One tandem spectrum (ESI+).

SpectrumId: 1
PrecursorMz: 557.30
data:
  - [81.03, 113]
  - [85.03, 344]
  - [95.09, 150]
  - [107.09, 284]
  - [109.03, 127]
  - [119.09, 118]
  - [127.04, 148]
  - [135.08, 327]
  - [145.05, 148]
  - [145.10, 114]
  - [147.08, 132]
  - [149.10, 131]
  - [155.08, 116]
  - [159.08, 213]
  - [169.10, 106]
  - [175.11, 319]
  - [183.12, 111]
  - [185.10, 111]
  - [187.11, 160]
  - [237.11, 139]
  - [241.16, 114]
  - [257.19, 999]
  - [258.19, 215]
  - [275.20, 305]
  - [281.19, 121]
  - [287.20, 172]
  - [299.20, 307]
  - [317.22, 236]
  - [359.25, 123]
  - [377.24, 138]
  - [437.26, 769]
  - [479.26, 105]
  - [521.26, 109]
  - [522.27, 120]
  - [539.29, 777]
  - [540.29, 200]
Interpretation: Best ion formula, uncertain: C28H45O11+. (p = 0.53). Retention time: 133 s.

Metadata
Acquired on: Maxis II HD Bruker q-TOF
Study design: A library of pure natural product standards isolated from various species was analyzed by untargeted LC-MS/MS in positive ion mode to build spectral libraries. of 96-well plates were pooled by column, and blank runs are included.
This injection: run type: standard
Study: NIH NPAC ACONN Natural Products 2179 Standards analyzed by untargeted LC-MS/MS in positive ion mode part 2
